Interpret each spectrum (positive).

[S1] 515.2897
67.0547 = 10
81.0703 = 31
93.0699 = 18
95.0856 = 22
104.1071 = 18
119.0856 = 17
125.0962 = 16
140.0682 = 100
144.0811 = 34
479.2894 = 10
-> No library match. No formula scored well. Fragments with one fitting formula: 144.0811 C10H10N+, 119.0856 C9H11+, 104.1071 C5H14NO+, 95.0856 C7H11+, 93.0699 C7H9+, 81.0703 C6H9+, 67.0547 C5H7+. RT = 3.6 min

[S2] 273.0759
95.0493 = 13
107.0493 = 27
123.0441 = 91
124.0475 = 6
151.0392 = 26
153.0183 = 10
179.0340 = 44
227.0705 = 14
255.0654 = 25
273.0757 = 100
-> Tentatively BIDD:ER0071, O=C1c2c(O)cc(O)cc2OCC1c1ccc(O)cc1 or a related isomer (C15H12O5, [M+H]+). (p = 0.51). RT = 3.5 min.
Peak assignments: 273.0757 C15H13O5+ (precursor) | 255.0654 C15H11O4+ loss of H2O | 227.0705 C14H11O3+ loss of CH2O2 | 179.0340 C9H7O4+ loss of C6H6O | 153.0183 C7H5O4+ | 151.0392 C8H7O3+ | 123.0441 C7H7O2+ | 107.0493 C7H7O+ | 95.0493 C6H7O+
Structure candidates for C15H12O5 [M+H]+, most likely first: BIDD:ER0071, O=C1c2c(O)cc(O)cc2OCC1c1ccc(O)cc1: 34% | 6-Hydroxydihydrodaidzein, O=C1c2cc(O)c(O)cc2OCC1c1ccc(O)cc1: 19% | 6,7-dihydroxy-3-(4-hydroxyphenyl)-3,4-dihydrochromen-2-one, O=C1Oc2cc(O)c(O)cc2CC1c1ccc(O)cc1: 9% | 7,8-dihydroxy-3-(4-hydroxyphenyl)-3,4-dihydrochromen-2-one, O=C1Oc2c(ccc(O)c2O)CC1c1ccc(O)cc1: 7% | 8-Hydroxydihydrodaidzein, O=C1c2ccc(O)c(O)c2OCC1c1ccc(O)cc1: 7% | something else: 24%

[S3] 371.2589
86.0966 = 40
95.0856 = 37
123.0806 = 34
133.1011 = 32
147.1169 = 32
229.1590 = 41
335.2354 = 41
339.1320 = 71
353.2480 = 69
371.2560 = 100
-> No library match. No formula scored well. Neutral losses: H2O to 353.2480. Fragments with one fitting formula: 147.1169 C11H15+, 95.0856 C7H11+, 86.0966 C5H12N+. RT = 3.6 min

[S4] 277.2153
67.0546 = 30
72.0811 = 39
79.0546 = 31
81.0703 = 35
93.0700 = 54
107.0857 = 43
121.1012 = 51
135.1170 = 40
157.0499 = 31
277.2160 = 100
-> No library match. No formula scored well. Fragments with one fitting formula: 135.1170 C10H15+, 107.0857 C8H11+, 93.0700 C7H9+, 81.0703 C6H9+, 79.0546 C6H7+, 72.0811 C4H10N+, 67.0546 C5H7+. RT = 3.5 min

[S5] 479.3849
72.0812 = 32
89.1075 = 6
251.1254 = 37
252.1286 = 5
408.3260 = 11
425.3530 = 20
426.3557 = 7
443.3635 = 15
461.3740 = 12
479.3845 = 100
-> Ion formula C28H51N2O4+; adduct and structure open. Class: Steroids and steroid derivatives. (p = 1.00). RT = 3.5 min.
Peak assignments: 479.3845 C28H51N2O4+ (precursor) | 461.3740 C28H49N2O3+ loss of H2O | 443.3635 C28H47N2O2+ loss of 2 H2O | 425.3530 C28H45N2O+ loss of 3 H2O | 408.3260 C28H42NO+ loss of H9NO3 | 89.1075 C4H13N2+ | 72.0812 C4H10N+

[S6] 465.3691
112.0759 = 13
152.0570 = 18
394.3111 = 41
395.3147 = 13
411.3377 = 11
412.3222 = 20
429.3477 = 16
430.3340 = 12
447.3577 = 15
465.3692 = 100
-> Likely 1,3-diaminopropane-CA, CC(CCC(=O)NCCCN)C1CCC2C3C(O)CC4CC(O)CCC4(C)C3CC(O)C12C or a close isomer (C27H48N2O4, [M+H]+). Class: Steroids and steroid derivatives. (p = 0.85). RT = 3.5 min.
Peak assignments: 465.3692 C27H49N2O4+ (precursor) | 447.3577 C27H47N2O3+ loss of H2O | 430.3340 C27H44NO3+ loss of H2O + NH3 | 429.3477 C27H45N2O2+ loss of 2 H2O | 412.3222 C27H42NO2+ loss of 2 H2O + NH3 | 411.3377 C27H43N2O+ loss of 3 H2O | 394.3111 C27H40NO+ loss of H9NO3 | 112.0759 C6H10NO+
Structure candidates, most likely first: 1,3-diaminopropane-CA, CC(CCC(=O)NCCCN)C1CCC2C3C(O)CC4CC(O)CCC4(C)C3CC(O)C12C as [M+H]+: 11% | CC(CCC(=O)NCCCN)C1CCC2C3C(O)C(O)C4CC(O)CCC4(C)C3CCC12C as [M+H]+ (in silico): 7% | CC(CCC(=O)NC1CC1)C1CCC2C3C(O)CC4CC(O)CCC4(C)C3CC(O)C12C as [M+NH4]+: 5% | something else: 77%

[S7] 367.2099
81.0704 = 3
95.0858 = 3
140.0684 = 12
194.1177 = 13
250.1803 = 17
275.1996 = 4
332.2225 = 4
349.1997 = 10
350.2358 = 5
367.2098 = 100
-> Tentative composition C18H32NaO6+. The call may need more than this one scan. RT = 3.5 min

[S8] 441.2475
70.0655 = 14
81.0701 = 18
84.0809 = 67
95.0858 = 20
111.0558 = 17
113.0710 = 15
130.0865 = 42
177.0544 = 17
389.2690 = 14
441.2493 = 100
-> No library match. No formula scored well. Fragments with one fitting formula: 113.0710 C5H9N2O+, 111.0558 C5H7N2O+, 95.0858 C7H11+, 84.0809 C5H10N+, 81.0701 C6H9+, 70.0655 C4H8N+. RT = 3.4 min

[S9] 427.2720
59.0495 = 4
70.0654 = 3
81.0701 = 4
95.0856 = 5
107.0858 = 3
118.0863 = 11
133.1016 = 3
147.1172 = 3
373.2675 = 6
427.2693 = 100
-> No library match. No formula scored well. Fragments with one fitting formula: 147.1172 C11H15+, 118.0863 C5H12NO2+, 107.0858 C8H11+, 95.0856 C7H11+, 81.0701 C6H9+, 70.0654 C4H8N+, 59.0495 C3H7O+. RT = 3.6 min

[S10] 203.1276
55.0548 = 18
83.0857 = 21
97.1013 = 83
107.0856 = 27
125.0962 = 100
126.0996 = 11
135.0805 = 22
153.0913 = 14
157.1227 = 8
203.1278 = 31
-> Tentatively COC(=O)CCCCCCCC(=O)O (C10H18O4, [M+H]+). (p = 0.66). RT = 3.6 min.
Peak assignments: 203.1278 C10H19O4+ (precursor) | 157.1227 C9H17O2+ loss of CH2O2 | 153.0913 C9H13O2+ loss of CH6O2 | 135.0805 C9H11O+ loss of CH8O3 | 125.0962 C8H13O+ loss of C2H6O3 | 107.0856 C8H11+ loss of C2H8O4 | 97.1013 C7H13+ | 83.0857 C6H11+ | 55.0548 C4H7+
Structure candidates for C10H18O4 [M+H]+, most likely first: COC(=O)CCCCCCCC(=O)O: 66% | Sebacic acid, O=C(O)CCCCCCCCC(=O)O: 9% | something else: 25%

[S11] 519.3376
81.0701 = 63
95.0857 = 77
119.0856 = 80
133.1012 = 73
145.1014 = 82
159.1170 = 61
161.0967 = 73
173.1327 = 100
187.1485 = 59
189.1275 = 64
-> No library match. Candidate ion formulas, none certain: C36H43N2O+ 0.09. Fragments with one fitting formula: 173.1327 C13H17+, 159.1170 C12H15+, 145.1014 C11H13+, 119.0856 C9H11+, 95.0857 C7H11+, 81.0701 C6H9+. RT = 3.5 min

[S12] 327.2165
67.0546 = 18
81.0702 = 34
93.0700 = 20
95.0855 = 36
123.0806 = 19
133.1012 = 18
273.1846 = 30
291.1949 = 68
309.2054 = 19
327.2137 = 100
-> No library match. No formula scored well. Neutral losses: H2O to 309.2054, 2 H2O to 291.1949, 3 H2O to 273.1846. Fragments with one fitting formula: 95.0855 C7H11+, 93.0700 C7H9+, 81.0702 C6H9+, 67.0546 C5H7+. RT = 3.5 min

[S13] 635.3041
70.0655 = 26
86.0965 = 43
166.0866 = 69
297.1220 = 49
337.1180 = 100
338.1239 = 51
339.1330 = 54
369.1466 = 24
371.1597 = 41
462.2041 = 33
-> C34H43N4O8+; most likely C34H42N4O8 as [M+H]+. No structure assigned. Class: Tetrapyrroles and derivatives. (p = 0.88). RT = 3.4 min.
Peak assignments: 371.1597 C20H23N2O5+ | 339.1330 C19H19N2O4+ | 338.1239 C16H20NO7+ | 337.1180 C19H17N2O4+ | 297.1220 C17H17N2O3+ | 166.0866 C9H12NO2+ | 86.0965 C5H12N+ | 70.0655 C4H8N+
Structure candidates for C34H42N4O8 [M+H]+, most likely first: CCC1=C(C)C(Cc2[nH]c(C3c4[nH]c(CC5NC(=O)C(C)=C5CCO)c(C)c4C(=O)C3C(=O)OC)c(CCC(=O)O)c2C)NC1=O (in silico): 12% | something else: 88%

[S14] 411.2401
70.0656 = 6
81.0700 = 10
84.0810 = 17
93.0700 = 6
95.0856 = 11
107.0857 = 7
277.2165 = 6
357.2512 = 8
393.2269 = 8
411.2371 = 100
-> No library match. Candidate ion formulas, none certain: C23H31N4O3+ 0.55. If right, neutral C23H30N4O3, [M+H]+. If C23H31N4O3+: main product ions: 393.2269 C23H29N4O2+, 107.0857 C8H11+, 95.0856 C7H11+, 93.0700 C7H9+, 84.0810 C5H10N+, 81.0700 C6H9+, 70.0656 C4H8N+. RT = 3.6 min

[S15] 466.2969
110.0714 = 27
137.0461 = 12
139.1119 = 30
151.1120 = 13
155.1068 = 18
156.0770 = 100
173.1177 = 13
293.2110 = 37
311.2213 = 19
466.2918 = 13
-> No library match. No formula scored well. RT = 3.5 min

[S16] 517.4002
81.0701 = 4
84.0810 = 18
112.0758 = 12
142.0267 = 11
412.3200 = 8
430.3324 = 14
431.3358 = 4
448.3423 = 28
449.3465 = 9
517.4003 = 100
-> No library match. No formula scored well. Fragments with one fitting formula: 84.0810 C5H10N+, 81.0701 C6H9+. RT = 3.5 min

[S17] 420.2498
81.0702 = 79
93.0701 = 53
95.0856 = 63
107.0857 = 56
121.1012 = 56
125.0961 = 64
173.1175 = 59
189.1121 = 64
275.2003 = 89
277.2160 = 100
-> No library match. Candidate ion formulas, none certain: C22H34N3O5+ 0.19; C20H39NO6P+ 0.14. Fragments with one fitting formula: 107.0857 C8H11+, 95.0856 C7H11+, 93.0701 C7H9+, 81.0702 C6H9+. RT = 3.6 min

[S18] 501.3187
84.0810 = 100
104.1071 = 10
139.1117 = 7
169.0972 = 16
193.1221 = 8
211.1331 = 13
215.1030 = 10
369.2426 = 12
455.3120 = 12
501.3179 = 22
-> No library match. Candidate ion formulas, none certain: C25H45N2O8+ 0.68. If right, neutral C25H44N2O8, [M+H]+. If C25H45N2O8+: fragment formulas: 455.3120 C24H43N2O6+, 369.2426 C24H33O3+, 215.1030 C9H15N2O4+, 211.1331 C12H19O3+, 193.1221 C12H17O2+, 169.0972 C8H13N2O2+, 139.1117 C9H15O+, 104.1071 C5H14NO+, 84.0810 C5H10N+. Neutral losses: CH2O2 to 455.3120. RT = 3.5 min

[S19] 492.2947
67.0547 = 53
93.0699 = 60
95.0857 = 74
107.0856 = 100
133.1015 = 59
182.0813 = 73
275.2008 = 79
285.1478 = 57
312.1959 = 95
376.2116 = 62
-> C27H42NO7+; most likely C27H41NO7 as [M+H]+. No structure assigned. (p = 0.78). RT = 3.4 min.
Peak assignments: 376.2116 C21H30NO5+ | 312.1959 C20H26NO2+ | 285.1478 C18H21O3+ | 275.2008 C18H27O2+ | 182.0813 C9H12NO3+ | 107.0856 C8H11+ | 95.0857 C7H11+ | 93.0699 C7H9+ | 67.0547 C5H7+

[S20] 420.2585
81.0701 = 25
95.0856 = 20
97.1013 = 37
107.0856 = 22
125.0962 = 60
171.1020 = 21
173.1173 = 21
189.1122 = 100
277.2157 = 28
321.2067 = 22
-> Tentative composition C20H38NO8+. (p = 0.70). RT = 3.6 min.
Peak assignments: 321.2067 C19H29O4+ loss of CH9NO4 | 277.2157 C18H29O2+ | 189.1122 C9H17O4+ | 173.1173 C9H17O3+ | 171.1020 C9H15O3+ | 125.0962 C8H13O+ | 107.0856 C8H11+ | 97.1013 C7H13+ | 95.0856 C7H11+ | 81.0701 C6H9+

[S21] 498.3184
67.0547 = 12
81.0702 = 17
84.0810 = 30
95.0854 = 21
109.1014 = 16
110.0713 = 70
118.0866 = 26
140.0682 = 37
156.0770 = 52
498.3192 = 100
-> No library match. No formula scored well. Fragments with one fitting formula: 118.0866 C5H12NO2+, 109.1014 C8H13+, 95.0854 C7H11+, 84.0810 C5H10N+, 81.0702 C6H9+, 67.0547 C5H7+. RT = 3.5 min

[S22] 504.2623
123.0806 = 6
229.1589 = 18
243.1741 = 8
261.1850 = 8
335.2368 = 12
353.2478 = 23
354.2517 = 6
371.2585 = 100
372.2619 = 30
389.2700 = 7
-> Ion formula C24H42NO8S+; adduct and structure open. RT = 3.5 min

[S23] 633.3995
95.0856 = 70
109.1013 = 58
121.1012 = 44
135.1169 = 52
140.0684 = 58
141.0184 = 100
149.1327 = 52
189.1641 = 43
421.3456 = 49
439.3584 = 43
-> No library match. No formula scored well. Fragments with one fitting formula: 149.1327 C11H17+, 135.1169 C10H15+, 109.1013 C8H13+, 95.0856 C7H11+. RT = 3.5 min

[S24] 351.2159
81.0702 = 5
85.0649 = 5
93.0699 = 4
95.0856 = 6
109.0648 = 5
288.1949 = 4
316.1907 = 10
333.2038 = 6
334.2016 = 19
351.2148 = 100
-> C20H31O5+; most likely C20H30O5 as [M+H]+. No structure assigned. A better scan would help confirm this. (p = 0.75). RT = 3.5 min.
Peak assignments: 351.2148 C20H31O5+ (precursor) | 109.0648 C7H9O+ | 95.0856 C7H11+ | 93.0699 C7H9+ | 85.0649 C5H9O+ | 81.0702 C6H9+
Structure candidates for C20H30O5 [M+H]+, most likely first: Andrographolide, C=C1CCC2C(C)(CO)C(O)CCC2(C)C1CC=C1C(=O)OCC1O: 39% | CC1C(O)C(=O)C2C(C)(C)CCCC2(C)C12CCC1(COC(=O)C1)O2: 3% | something else: 58%

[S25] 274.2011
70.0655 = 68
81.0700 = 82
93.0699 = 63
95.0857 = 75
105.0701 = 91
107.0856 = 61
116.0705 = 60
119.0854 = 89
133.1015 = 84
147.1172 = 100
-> C14H28NO4+; most likely C14H27NO4 as [M+H]+. No structure assigned. (p = 0.71). RT = 3.5 min.
Peak assignments: 147.1172 C11H15+ | 119.0854 C9H11+ | 116.0705 C5H10NO2+ | 107.0856 C8H11+ | 105.0701 C8H9+ | 95.0857 C7H11+ | 93.0699 C7H9+ | 81.0700 C6H9+ | 70.0655 C4H8N+

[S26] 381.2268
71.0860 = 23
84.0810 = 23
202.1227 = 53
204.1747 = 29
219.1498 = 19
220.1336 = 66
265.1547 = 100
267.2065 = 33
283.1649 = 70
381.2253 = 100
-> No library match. No formula scored well. Fragments with one fitting formula: 84.0810 C5H10N+, 71.0860 C5H11+. RT = 3.6 min

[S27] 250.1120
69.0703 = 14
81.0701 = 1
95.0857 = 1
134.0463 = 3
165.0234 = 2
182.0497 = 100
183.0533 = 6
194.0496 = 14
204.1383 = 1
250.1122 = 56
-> Tentatively N-(3-methylbut-2-enyl)-2-methylsulfanyl-7H-purin-6-amine, CSc1nc(NCC=C(C)C)c2[nH]cnc2n1 (C11H15N5S, [M+H]+). (p = 0.62). RT = 3.6 min.
Peak assignments: 250.1122 C11H16N5S+ (precursor) | 194.0496 C7H8N5S+ loss of C4H8 | 182.0497 C6H8N5S+ loss of C5H8 | 69.0703 C5H9+
Structure candidates for C11H15N5S [M+H]+, most likely first: N-(3-methylbut-2-enyl)-2-methylsulfanyl-7H-purin-6-amine, CSc1nc(NCC=C(C)C)c2[nH]cnc2n1: 62% | something else: 38%

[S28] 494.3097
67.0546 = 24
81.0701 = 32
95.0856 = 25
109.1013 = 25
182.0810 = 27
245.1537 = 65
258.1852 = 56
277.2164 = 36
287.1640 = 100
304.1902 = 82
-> C27H44NO7+; most likely C27H43NO7 as [M+H]+. No structure assigned. (p = 0.85). RT = 3.6 min.
Peak assignments: 304.1902 C18H26NO3+ | 287.1640 C18H23O3+ | 277.2164 C18H29O2+ | 258.1852 C17H24NO+ | 245.1537 C16H21O2+ | 182.0810 C9H12NO3+ | 109.1013 C8H13+ | 95.0856 C7H11+ | 81.0701 C6H9+ | 67.0546 C5H7+

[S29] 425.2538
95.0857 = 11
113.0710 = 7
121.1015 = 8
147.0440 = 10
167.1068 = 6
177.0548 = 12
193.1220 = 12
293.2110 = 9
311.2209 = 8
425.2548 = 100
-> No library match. No formula scored well. Neutral losses: C5H8O4 to 293.2110. Fragments with one fitting formula: 113.0710 C5H9N2O+, 95.0857 C7H11+. RT = 3.5 min

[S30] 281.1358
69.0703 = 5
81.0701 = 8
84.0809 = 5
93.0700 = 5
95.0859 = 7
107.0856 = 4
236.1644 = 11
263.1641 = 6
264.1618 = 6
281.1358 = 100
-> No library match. No formula scored well. Fragments with one fitting formula: 107.0856 C8H11+, 95.0859 C7H11+, 93.0700 C7H9+, 84.0809 C5H10N+, 81.0701 C6H9+, 69.0703 C5H9+. RT = 3.6 min

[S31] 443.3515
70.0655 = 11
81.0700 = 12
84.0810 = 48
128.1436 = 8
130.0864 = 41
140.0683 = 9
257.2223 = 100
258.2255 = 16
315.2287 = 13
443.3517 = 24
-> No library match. No formula scored well. Fragments with one fitting formula: 128.1436 C8H18N+, 84.0810 C5H10N+, 81.0700 C6H9+, 70.0655 C4H8N+. RT = 3.5 min

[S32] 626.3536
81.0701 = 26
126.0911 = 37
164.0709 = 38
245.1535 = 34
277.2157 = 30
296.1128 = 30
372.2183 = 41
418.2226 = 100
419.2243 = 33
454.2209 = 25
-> Tentative composition C33H48N5O7+. This ion alone may not settle the call. (p = 0.64). RT = 3.6 min.
Peak assignments: 454.2209 C26H32NO6+ | 277.2157 C18H29O2+ | 245.1535 C16H21O2+ | 164.0709 C9H10NO2+ | 126.0911 C7H12NO+ | 81.0701 C6H9+

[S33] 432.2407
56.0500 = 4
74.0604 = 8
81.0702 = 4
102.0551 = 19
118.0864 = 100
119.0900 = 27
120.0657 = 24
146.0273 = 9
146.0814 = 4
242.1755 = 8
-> Tentative composition C21H38NO6S+. A better scan would help confirm this. (p = 0.66). RT = 3.5 min.
Peak assignments: 242.1755 C13H24NO3+ | 146.0814 C6H12NO3+ | 146.0273 C5H8NO2S+ | 120.0657 C4H10NO3+ | 118.0864 C5H12NO2+ | 102.0551 C4H8NO2+ | 74.0604 C3H8NO+

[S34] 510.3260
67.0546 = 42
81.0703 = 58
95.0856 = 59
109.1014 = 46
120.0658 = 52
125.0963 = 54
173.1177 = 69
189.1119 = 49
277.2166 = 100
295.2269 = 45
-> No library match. Candidate ion formulas, none certain: C28H48NO5S+ 0.51. If right, neutral C28H47NO5S, [M+H]+. If C28H48NO5S+: assigned ions: 295.2269 C18H31O3+, 277.2166 C18H29O2+, 189.1119 C9H17O4+, 173.1177 C9H17O3+, 125.0963 C8H13O+, 120.0658 C4H10NO3+, 109.1014 C8H13+, 95.0856 C7H11+, 81.0703 C6H9+, 67.0546 C5H7+. RT = 3.6 min

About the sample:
Species: Mus musculus
MS platform: Q Exactive
Material: feces
Method: C18 UHPLC, Q Exactive, positive mode
Strain: C57BL/6N
Study: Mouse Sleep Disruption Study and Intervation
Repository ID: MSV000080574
